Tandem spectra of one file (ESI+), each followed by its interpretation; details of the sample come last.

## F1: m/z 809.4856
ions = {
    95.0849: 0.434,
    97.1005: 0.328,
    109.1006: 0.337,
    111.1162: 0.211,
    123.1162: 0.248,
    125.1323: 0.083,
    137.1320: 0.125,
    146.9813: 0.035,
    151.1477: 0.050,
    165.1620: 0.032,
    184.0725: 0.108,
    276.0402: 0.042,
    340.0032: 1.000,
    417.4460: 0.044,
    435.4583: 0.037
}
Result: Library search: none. No confident formula. Low-mass fragments fit 137.1320 C10H17+, 125.1323 C9H17+, 123.1162 C9H15+, 111.1162 C8H15+, 109.1006 C8H13+, 97.1005 C7H13+, 95.0849 C7H11+. It comes off at 67.4 min.

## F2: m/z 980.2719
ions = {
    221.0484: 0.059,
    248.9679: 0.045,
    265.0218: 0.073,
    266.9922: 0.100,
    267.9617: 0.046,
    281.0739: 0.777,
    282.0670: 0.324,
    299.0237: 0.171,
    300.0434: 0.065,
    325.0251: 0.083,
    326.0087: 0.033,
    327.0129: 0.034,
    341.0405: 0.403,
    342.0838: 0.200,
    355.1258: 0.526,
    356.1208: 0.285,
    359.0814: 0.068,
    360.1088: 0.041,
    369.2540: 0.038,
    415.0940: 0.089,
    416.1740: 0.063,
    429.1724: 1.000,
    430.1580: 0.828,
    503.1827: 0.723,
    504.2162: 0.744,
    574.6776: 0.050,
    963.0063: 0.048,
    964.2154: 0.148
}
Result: Reads as siloxane background ion. A better scan would help confirm this. (p = 0.93). It comes off at 67.4 min.

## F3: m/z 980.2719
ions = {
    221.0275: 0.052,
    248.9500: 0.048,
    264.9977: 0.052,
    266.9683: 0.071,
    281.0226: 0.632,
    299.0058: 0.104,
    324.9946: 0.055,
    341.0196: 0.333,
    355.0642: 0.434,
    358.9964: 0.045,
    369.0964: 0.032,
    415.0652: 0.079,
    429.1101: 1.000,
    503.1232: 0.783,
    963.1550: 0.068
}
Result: Reads as siloxane background ion. A better scan would help confirm this. (p = 0.93). It comes off at 67.4 min.

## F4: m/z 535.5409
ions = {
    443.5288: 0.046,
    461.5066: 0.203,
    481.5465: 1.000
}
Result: Reads as inorganic or metal-containing ion. A better scan would help confirm this. (p = 0.78). It comes off at 67.5 min.

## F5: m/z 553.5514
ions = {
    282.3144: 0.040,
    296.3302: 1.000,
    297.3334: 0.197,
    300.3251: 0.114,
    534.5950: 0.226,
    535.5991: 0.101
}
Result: Reads as inorganic or metal-containing ion. A better scan would help confirm this. (p = 0.78). It comes off at 67.5 min.

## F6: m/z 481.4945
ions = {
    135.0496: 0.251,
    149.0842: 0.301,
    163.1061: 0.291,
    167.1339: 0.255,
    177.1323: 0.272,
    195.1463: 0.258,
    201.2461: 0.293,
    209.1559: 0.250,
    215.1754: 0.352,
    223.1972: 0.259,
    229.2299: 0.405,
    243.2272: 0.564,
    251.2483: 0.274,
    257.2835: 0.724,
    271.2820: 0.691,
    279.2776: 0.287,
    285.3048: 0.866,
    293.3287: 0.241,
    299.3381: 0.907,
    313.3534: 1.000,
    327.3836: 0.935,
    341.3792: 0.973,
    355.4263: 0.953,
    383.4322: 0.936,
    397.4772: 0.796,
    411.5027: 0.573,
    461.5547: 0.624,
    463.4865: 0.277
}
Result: Best ion formula, uncertain: C32H65O2+. A better scan would help confirm this. Much of the strong signal is not assigned to this ion. It comes off at 67.6 min.

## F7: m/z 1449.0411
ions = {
    101.0089: 0.054,
    115.0523: 0.056,
    118.8959: 0.059,
    121.1007: (0.073, "C9H13+"),
    136.1531: 0.059,
    209.1874: 0.053,
    214.9935: (0.049, "C4H8O8P+"),
    215.9151: 0.055,
    256.9576: 0.092,
    265.2930: 0.057,
    274.9684: 1.000,
    278.9397: 0.244,
    296.9517: (0.115, "C6H4NO11P+•"),
    303.0451: 0.056,
    362.3381: 0.057,
    362.3612: 0.049,
    485.8471: 0.058,
    562.4596: 0.056,
    573.4870: 0.143,
    574.4880: 0.165,
    576.5060: 0.096,
    601.5196: 0.086,
    602.5199: 0.126,
    981.6747: 0.062,
    1013.7575: (0.063, "C54H110O14P+"),
    1046.9084: 0.059,
    1099.6143: 0.058,
    1142.1670: 0.066
}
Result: Best ion formula, uncertain: C79H152NO17P2+. (p = 0.52). It comes off at 67.8 min.

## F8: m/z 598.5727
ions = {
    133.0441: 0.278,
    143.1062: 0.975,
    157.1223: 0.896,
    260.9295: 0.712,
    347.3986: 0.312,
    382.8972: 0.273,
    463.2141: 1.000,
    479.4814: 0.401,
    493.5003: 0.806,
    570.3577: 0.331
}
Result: Best ion formula, uncertain: C37H76NO4+. It comes off at 68.0 min.

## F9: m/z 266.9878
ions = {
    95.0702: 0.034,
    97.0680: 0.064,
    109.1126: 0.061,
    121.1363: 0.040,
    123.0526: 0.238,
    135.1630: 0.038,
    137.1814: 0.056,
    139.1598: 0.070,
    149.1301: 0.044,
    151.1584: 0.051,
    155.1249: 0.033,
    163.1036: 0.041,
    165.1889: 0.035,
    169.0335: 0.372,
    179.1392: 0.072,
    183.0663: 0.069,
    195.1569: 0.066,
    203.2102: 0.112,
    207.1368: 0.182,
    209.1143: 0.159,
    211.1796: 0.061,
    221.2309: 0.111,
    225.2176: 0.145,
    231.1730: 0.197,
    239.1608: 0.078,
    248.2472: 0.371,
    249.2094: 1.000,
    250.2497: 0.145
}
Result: Reads as inorganic or metal-containing ion. A better scan would help confirm this. (p = 0.78). It comes off at 68.1 min.

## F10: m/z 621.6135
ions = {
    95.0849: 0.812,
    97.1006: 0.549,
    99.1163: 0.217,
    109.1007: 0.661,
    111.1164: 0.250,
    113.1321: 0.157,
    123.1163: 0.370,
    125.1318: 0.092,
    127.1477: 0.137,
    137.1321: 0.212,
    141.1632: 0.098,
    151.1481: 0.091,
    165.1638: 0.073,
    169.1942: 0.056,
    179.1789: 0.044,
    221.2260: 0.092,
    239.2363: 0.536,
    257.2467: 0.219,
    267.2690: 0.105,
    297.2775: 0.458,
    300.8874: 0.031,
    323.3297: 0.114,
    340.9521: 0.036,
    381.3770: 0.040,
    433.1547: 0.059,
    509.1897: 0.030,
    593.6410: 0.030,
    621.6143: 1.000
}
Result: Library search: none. Candidate ion formulas, none certain: C41H81O3+, score 0.83. Top candidate: [M+H]+ of C41H80O3. If C41H81O3+: peaks explained: 323.3297 C22H43O+, 297.2775 C19H37O2+, 257.2467 C16H33O2+, 239.2363 C16H31O+, 221.2260 C16H29+, 179.1789 C13H23+, 169.1942 C12H25+, 165.1638 C12H21+, 151.1481 C11H19+, 141.1632 C10H21+, 137.1321 C10H17+, 127.1477 C9H19+, 125.1318 C9H17+, 123.1163 C9H15+, 113.1321 C8H17+, 111.1164 C8H15+, 109.1007 C8H13+, 99.1163 C7H15+, 97.1006 C7H13+, 95.0849 C7H11+. It comes off at 68.3 min.

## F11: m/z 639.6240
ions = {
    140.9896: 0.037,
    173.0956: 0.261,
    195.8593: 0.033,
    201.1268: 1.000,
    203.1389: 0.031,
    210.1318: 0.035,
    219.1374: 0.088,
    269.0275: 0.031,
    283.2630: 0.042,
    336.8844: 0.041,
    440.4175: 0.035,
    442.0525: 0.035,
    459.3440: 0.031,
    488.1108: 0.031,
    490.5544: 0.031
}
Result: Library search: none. Candidate ion formulas, none certain: C41H83O4+, score 0.69. Top candidate: [M+H]+ of C41H82O4. It comes off at 68.3 min.

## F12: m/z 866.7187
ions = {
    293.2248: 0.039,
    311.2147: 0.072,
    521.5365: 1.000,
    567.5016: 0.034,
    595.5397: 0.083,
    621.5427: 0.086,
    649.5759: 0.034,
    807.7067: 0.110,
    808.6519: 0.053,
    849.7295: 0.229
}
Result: Best ion formula, uncertain: C55H96NO6+. It comes off at 68.4 min.

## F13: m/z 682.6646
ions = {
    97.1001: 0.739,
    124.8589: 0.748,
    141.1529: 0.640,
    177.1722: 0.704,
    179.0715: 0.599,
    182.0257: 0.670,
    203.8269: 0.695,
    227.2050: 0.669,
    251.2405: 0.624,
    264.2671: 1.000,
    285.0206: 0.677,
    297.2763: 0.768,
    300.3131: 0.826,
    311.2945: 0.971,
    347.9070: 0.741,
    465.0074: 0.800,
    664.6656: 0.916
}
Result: Best ion formula, uncertain: C43H88NO4+. A better scan would help confirm this. It comes off at 68.5 min.

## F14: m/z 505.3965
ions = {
    95.0849: (1.000, "C7H11+"),
    97.1007: (0.558, "C7H13+"),
    109.0643: (0.262, "C7H9O+"),
    109.1007: (0.862, "C8H13+"),
    111.1161: (0.430, "C8H15+"),
    118.0925: 0.178,
    119.0788: 0.179,
    121.1006: (0.280, "C9H13+"),
    123.1166: (0.680, "C9H15+"),
    125.0950: (0.246, "C8H13O+"),
    137.1319: (0.286, "C10H17+"),
    146.0815: (0.206, "C6H12NO3+"),
    149.1315: (0.422, "C11H17+"),
    151.1465: 0.334,
    167.8743: 0.206,
    169.0491: (0.214, "C8H9O4+"),
    189.1650: 0.243,
    199.8417: 0.222,
    270.9253: 0.198,
    273.8668: 0.218,
    381.0307: 0.206,
    435.2213: 0.255
}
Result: Best ion formula, uncertain: C30H53N2O4+. A better scan would help confirm this. (p = 0.73). It comes off at 68.5 min.

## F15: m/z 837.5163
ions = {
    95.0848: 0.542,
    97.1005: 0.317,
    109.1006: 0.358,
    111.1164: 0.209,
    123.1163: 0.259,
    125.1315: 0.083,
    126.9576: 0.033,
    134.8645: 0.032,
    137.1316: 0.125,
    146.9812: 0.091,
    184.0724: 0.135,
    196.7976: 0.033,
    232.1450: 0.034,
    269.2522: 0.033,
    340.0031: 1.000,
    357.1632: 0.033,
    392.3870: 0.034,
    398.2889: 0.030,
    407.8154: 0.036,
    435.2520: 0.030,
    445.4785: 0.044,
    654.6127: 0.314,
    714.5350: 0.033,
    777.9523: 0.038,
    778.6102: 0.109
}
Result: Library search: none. No confident formula. Low-mass fragments fit 137.1316 C10H17+, 125.1315 C9H17+, 123.1163 C9H15+, 111.1164 C8H15+, 109.1006 C8H13+, 97.1005 C7H13+, 95.0848 C7H11+. It comes off at 68.7 min.

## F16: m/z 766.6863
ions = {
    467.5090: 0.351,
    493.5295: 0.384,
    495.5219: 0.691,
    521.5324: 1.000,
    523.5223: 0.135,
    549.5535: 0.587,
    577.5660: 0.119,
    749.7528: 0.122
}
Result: The ion is C47H92NO6+. A better scan would help confirm this. It comes off at 68.7 min.

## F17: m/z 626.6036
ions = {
    95.0848: (0.082, "C7H11+"),
    97.8829: 0.034,
    100.0148: 0.037,
    109.1003: (0.049, "C8H13+"),
    123.1159: (0.049, "C9H15+"),
    159.1373: (0.144, "C9H19O2+"),
    186.9324: 0.032,
    213.1843: (0.748, "C13H25O2+"),
    227.2005: (0.118, "C14H27O2+"),
    241.2161: (0.105, "C15H29O2+"),
    283.2610: (0.042, "C18H35O2+"),
    303.8616: 0.032,
    325.3092: (0.059, "C21H41O2+"),
    348.8726: 0.281,
    353.0428: 0.089,
    364.8730: 0.049,
    366.8843: 0.160,
    374.8537: 0.106,
    397.4029: (0.129, "C26H53O2+"),
    423.4195: (0.059, "C28H55O2+"),
    450.9771: 1.000,
    451.4493: (0.607, "C30H59O2+"),
    465.4638: (0.069, "C31H61O2+"),
    540.8875: 0.122,
    558.9955: 0.038
}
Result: Best ion formula, uncertain: C39H80NO4+. A better scan would help confirm this. (p = 0.73). It comes off at 68.8 min.

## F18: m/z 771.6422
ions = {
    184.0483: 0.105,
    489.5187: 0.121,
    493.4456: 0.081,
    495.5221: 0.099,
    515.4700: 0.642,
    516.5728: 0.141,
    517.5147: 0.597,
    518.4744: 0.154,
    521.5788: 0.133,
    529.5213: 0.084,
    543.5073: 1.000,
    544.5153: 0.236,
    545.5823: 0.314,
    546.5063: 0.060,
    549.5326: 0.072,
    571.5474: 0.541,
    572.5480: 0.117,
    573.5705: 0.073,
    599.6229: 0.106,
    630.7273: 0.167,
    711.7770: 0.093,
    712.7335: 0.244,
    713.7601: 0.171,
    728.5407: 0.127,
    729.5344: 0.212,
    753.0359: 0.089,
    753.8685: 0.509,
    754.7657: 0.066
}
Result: The ion is C47H88NaO6+. A better scan would help confirm this. It comes off at 68.9 min.

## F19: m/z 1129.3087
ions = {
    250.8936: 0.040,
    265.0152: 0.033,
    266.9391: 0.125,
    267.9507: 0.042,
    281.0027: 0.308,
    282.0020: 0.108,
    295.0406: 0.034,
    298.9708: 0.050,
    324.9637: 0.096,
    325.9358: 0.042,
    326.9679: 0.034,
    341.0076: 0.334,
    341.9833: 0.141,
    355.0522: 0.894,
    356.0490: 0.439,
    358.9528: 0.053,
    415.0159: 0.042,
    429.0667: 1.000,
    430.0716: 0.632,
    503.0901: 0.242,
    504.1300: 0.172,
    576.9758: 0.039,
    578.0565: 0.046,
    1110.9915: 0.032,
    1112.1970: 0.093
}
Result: Reads as siloxane background ion. A better scan would help confirm this. (p = 0.93). It comes off at 68.9 min.

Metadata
Organism: Homo sapiens
Mass spectrometer: LTQ Orbitrap Velos
Study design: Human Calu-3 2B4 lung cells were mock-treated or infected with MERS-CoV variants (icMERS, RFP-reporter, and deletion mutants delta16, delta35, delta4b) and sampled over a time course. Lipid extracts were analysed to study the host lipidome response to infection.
Run details: treatment: MERS-CoV delta16 mutant infection; method: lipidomics, positive mode; material: Calu-3 2B4 cells; time: 3 hours
Project: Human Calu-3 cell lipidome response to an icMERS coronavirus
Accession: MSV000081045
